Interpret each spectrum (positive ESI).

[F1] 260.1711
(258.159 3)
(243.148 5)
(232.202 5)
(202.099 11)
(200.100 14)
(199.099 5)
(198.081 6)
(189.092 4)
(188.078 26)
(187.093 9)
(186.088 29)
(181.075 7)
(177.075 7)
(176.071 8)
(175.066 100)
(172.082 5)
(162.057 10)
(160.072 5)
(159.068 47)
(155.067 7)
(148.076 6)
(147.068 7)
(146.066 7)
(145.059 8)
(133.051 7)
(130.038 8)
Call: Reads as calcium adduct ion (CaC15H26N+). This scan alone may not settle the call. Retention time: 3.2 min.

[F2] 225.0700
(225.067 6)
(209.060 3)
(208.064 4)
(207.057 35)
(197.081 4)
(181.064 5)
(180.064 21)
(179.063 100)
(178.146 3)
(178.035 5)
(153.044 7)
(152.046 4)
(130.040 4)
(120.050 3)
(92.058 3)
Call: Neutral losses: H2O to 207.057, CH2O2 to 179.063. C13H8N2O2, seen as [M+H]+; assigned to phenazine-1-carboxylic acid, O=C(O)c1cccc2nc3ccccc3nc12. Retention time: 3.2 min.

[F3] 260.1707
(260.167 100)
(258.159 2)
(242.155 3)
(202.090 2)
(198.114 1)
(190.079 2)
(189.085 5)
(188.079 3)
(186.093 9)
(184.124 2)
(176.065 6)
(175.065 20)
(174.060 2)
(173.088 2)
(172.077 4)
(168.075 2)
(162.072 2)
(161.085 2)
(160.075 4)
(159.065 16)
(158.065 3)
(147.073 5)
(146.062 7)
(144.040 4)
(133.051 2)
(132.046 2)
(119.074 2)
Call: Reads as calcium adduct ion (CaC15H26N+). This scan alone may not settle the call. Retention time: 3.3 min.

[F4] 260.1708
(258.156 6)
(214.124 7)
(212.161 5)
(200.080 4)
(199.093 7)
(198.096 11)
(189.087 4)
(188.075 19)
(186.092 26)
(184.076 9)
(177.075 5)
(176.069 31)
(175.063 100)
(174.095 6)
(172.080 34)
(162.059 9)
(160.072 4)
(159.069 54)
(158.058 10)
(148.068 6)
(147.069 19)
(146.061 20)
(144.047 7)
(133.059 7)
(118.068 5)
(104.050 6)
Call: Reads as calcium adduct ion (CaC15H26N+). This scan alone may not settle the call. Retention time: 3.3 min.

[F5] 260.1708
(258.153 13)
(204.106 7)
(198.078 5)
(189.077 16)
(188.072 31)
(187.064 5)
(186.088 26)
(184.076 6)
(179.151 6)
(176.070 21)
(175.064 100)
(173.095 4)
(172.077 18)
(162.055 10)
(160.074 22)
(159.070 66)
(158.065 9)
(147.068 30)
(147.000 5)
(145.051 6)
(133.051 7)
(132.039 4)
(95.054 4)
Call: Reads as calcium adduct ion (CaC15H26N+). Retention time: 3.4 min.

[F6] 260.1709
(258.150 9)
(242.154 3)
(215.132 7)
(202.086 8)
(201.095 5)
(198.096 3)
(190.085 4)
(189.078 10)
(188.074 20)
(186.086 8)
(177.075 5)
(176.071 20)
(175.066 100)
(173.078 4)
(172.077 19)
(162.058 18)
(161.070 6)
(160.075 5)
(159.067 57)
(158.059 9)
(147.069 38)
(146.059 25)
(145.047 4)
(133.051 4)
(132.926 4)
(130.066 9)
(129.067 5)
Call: Reads as calcium adduct ion (CaC15H26N+). This scan alone may not settle the call. Retention time: 3.5 min.

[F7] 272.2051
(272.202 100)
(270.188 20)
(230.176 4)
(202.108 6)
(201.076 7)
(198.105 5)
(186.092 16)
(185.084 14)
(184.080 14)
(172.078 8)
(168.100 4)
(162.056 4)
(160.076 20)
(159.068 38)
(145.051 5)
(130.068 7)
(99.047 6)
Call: Ion formula probably C18H26NO+. Retention time: 3.5 min.

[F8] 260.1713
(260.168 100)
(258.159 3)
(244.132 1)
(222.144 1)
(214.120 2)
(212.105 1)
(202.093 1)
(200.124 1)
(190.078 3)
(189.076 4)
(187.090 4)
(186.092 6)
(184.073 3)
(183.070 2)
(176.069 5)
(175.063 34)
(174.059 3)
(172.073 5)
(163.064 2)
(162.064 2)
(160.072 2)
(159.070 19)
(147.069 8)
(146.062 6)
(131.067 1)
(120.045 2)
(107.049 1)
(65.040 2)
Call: Reads as calcium adduct ion (CaC15H26N+). This scan alone may not settle the call. Retention time: 3.5 min.

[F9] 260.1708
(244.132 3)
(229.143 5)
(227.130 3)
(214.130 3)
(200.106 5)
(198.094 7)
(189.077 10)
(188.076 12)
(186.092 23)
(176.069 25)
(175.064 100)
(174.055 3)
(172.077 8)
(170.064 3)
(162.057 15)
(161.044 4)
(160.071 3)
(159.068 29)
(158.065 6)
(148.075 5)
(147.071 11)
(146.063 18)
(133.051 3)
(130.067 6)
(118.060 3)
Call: Reads as calcium adduct ion (CaC15H26N+). Retention time: 3.6 min.

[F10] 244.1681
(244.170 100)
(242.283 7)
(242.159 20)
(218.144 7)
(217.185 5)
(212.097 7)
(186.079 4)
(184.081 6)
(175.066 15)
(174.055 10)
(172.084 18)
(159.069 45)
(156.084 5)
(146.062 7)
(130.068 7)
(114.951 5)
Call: Ion formula probably C16H22NO+. Retention time: 3.6 min.

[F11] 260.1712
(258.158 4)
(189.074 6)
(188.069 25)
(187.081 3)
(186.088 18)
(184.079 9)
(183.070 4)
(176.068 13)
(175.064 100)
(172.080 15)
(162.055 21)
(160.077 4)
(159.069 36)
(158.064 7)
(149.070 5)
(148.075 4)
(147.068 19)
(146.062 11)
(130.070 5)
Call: Reads as calcium adduct ion (CaC15H26N+). This scan alone may not settle the call. Retention time: 3.7 min.

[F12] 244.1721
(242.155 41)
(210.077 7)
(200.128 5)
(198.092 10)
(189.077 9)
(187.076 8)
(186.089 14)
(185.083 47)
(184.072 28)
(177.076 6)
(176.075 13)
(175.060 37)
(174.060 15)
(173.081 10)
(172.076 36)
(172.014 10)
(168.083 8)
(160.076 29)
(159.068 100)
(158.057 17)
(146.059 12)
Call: C16H21NO, seen as [M+H]+; assigned to HHQ, CCCCCCCc1cc(=O)c2ccccc2[nH]1. Retention time: 3.7 min.

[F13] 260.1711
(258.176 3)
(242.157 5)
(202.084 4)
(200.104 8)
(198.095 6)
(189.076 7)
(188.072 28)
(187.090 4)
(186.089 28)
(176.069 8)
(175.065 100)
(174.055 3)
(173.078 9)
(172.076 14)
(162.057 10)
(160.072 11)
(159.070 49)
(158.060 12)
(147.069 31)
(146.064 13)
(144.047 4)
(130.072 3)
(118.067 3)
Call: Reads as calcium adduct ion (CaC15H26N+). This scan alone may not settle the call. Retention time: 3.7 min.

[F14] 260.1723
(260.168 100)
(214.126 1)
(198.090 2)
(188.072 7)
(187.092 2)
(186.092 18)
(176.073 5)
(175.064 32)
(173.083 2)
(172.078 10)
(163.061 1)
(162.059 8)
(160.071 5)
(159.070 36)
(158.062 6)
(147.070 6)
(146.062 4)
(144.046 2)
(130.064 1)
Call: Reads as calcium adduct ion (CaC15H26N+). Retention time: 3.8 min.

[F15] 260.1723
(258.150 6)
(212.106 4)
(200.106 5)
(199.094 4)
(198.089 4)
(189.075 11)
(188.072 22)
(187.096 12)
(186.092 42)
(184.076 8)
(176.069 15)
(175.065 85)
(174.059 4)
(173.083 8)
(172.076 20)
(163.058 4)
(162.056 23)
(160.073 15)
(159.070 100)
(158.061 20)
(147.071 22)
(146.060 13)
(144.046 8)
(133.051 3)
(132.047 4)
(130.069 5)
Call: Reads as calcium adduct ion (CaC15H26N+). Retention time: 3.9 min.

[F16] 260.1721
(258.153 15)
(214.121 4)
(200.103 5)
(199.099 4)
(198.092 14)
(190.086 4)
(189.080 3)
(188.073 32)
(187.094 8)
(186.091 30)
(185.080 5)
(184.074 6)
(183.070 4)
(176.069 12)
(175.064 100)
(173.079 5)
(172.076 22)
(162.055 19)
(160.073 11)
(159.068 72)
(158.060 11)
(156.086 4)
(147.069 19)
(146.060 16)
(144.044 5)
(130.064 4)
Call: Reads as calcium adduct ion (CaC15H26N+). Retention time: 3.9 min.

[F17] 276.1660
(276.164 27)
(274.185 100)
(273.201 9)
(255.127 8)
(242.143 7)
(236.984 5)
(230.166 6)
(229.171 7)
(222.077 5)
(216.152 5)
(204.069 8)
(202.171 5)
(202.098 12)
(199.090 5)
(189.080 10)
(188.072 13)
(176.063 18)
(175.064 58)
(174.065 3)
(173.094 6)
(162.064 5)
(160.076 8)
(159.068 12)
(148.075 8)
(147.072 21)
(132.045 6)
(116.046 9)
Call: Reads as calcium adduct ion (CaC15H26NO+). This scan alone may not settle the call. Retention time: 3.9 min.

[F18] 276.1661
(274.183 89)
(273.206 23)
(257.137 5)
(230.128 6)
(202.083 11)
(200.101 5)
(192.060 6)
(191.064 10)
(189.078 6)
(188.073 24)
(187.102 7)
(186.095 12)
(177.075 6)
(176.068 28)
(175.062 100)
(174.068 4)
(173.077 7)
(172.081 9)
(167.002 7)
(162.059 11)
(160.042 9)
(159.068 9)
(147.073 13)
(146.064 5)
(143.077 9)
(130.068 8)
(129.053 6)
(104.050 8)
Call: Reads as calcium adduct ion (CaC15H26NO+). This scan alone may not settle the call. Retention time: 4.0 min.

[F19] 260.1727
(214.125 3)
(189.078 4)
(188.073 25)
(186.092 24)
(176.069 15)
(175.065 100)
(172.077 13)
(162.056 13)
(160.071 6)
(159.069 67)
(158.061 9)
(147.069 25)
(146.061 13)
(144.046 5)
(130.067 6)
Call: Reads as calcium adduct ion (CaC15H26N+). Retention time: 4.0 min.

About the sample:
Source: Pseudomonas aeruginosa
MS platform: microTOF LC
Study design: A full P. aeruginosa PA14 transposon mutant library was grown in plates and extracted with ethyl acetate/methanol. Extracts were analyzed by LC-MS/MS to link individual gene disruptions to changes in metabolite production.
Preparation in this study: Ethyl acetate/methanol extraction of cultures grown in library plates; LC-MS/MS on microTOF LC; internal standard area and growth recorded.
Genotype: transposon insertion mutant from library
Extract: ethyl acetate/methanol
Strain: PA14
Study: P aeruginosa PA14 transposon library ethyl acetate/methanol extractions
